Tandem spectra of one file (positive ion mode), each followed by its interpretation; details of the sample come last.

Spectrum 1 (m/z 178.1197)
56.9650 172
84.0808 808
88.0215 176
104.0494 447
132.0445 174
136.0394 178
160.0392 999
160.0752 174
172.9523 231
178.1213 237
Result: Low-mass fragments fit 104.0494 C7H6N+, 84.0808 C5H10N+. Possible markers: 84.0808 (lysine or pipecolate immonium). No formula scored well. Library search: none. Retention 51 s.

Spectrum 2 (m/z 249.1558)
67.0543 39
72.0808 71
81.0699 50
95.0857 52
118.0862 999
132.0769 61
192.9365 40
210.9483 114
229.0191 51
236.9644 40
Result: Low-mass fragments fit 118.0862 C5H12NO2+, 95.0857 C7H11+, 81.0699 C6H9+, 72.0808 C4H10N+. Formula candidates: C9H21N4O4+ 0.13. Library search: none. Retention 57 s.

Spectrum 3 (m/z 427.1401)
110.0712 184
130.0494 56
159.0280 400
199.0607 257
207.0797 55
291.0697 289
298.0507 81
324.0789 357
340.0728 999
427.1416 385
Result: Low-mass fragments fit 130.0494 C5H8NO3+, 110.0712 C5H8N3+. Possible markers: 110.0712 (histidine immonium). No formula scored well. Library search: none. Retention 72 s.

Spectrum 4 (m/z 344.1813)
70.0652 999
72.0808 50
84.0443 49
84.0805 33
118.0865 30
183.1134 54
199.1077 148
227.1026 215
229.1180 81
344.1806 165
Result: Likely Pro-Glu-Val, CC(C)C(NC(=O)C(CCC(=O)O)NC(=O)C1CCCN1)C(=O)O or a close isomer (C15H25N3O6, [M+H]+). Confidence 0.77. Retention 98 s.
Candidates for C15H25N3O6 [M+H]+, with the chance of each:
- Pro-Glu-Val, CC(C)C(NC(=O)C(CCC(=O)O)NC(=O)C1CCCN1)C(=O)O, p=0.77
- none of these, p=0.23
Peaks:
- 70.0652 C4H8N+
- 72.0808 C4H10N+
- 84.0443 C4H6NO+
- 183.1134 C9H15N2O2+ (C6H11NO4 lost)
- 199.1077 C9H15N2O3+ (C6H11NO3 lost)
- 227.1026 C10H15N2O4+ (C5H11NO2 lost)
- 229.1180 C10H17N2O4+ (C5H9NO2 lost)
- 344.1806 C15H26N3O6+ precursor

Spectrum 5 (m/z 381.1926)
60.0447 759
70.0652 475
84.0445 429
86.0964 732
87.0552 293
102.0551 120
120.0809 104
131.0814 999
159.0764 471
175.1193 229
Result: Low-mass fragments fit 159.0764 C6H11N2O3+, 131.0814 C5H11N2O2+, 120.0809 C8H10N+, 102.0551 C4H8NO2+, 87.0552 C3H7N2O+, 86.0964 C5H12N+, 84.0445 C4H6NO+, 70.0652 C4H8N+, 60.0447 C2H6NO+. Possible markers: 86.0964 (leucine or isoleucine immonium), 84.0445 (glutamate or glutamine fragment), 70.0652 (proline immonium). No formula scored well. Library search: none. Retention 114 s.

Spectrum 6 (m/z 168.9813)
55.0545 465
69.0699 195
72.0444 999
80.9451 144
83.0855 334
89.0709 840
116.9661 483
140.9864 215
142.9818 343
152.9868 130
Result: Mass differences fit CO to 140.9864. No formula scored well. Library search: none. Retention 124 s.

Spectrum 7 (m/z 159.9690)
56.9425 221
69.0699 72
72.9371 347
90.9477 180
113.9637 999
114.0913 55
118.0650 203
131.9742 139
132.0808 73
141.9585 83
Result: Likely inorganic or metal-containing ion. Confidence 0.80. Retention 135 s.

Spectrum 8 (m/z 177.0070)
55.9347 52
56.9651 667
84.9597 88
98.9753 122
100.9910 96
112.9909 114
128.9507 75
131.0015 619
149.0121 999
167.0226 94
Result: Likely calcium adduct ion: CaC4H9O5+. Confidence 0.95. Retention 136 s.

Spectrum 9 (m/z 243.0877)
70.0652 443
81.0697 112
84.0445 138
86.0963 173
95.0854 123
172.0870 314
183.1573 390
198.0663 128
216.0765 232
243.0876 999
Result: Ion formula C12H11N4O2+; adduct and structure open. This scan alone may not settle the call. Retention 157 s.

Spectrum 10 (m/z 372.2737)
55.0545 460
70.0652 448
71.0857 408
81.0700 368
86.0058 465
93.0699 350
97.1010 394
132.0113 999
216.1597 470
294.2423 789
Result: Low-mass fragments fit 97.1010 C7H13+, 93.0699 C7H9+, 81.0700 C6H9+, 71.0857 C5H11+, 70.0652 C4H8N+, 55.0545 C4H7+. Possible markers: 70.0652 (proline immonium). No formula scored well. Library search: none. Retention 163 s.

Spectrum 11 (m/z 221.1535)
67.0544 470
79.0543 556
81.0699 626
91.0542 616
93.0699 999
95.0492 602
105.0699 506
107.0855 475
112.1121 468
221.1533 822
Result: Low-mass fragments fit 112.1121 C7H14N+, 107.0855 C8H11+, 105.0699 C8H9+, 95.0492 C6H7O+, 93.0699 C7H9+, 91.0542 C7H7+, 81.0699 C6H9+, 79.0543 C6H7+, 67.0544 C5H7+. Possible markers: 91.0542 (benzyl or tropylium). No formula scored well. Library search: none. Retention 173 s.

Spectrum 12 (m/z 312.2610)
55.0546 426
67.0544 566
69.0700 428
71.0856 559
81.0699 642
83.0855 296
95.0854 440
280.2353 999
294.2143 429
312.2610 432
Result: Ion formula C19H35O3+; adduct and structure open. What was isolated is the M+1 isotope of that ion. Confidence 0.96. Retention 199 s.

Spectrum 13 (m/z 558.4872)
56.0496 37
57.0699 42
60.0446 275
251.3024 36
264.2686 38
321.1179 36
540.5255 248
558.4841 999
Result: Probably Cer 34:2;O2, C34H65NO3, as [M+Na]+. This ion alone may not settle the call. Confidence 0.85. Retention 235 s.
Peaks:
- 56.0496 C3H6N+
- 57.0699 C4H9+
- 60.0446 C2H6NO+
- 264.2686 C18H34N+
- 558.4841 C34H65NNaO3+ precursor

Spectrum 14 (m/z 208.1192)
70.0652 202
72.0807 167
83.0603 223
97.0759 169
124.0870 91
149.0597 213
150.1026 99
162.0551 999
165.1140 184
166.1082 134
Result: Best ion formula, uncertain: C9H14N5O+. This ion alone may not settle the call. Retention 240 s.

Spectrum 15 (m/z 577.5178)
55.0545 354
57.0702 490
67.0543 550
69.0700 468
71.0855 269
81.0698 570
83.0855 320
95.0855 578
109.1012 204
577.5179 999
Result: Best ion formula, uncertain: C37H69O4+. Confidence 0.77. Retention 322 s.
Peaks:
- 55.0545 C4H7+
- 57.0702 C4H9+
- 67.0543 C5H7+
- 69.0700 C5H9+
- 71.0855 C5H11+
- 81.0698 C6H9+
- 83.0855 C6H11+
- 95.0855 C7H11+
- 109.1012 C8H13+
- 577.5179 C37H69O4+ precursor

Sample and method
Organism: Mus musculus
MS platform: Q Exactive
Study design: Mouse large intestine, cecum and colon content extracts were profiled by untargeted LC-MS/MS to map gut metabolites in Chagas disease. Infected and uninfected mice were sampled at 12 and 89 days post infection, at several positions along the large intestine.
Time: 89 days post infection
Health: healthy
Method: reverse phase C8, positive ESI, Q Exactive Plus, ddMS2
Setting: 2.5 cm from anus
Treatment: uninfected control
Material: large intestine tissue
Project: Mice GIMap Large-Intestine Positive
Repository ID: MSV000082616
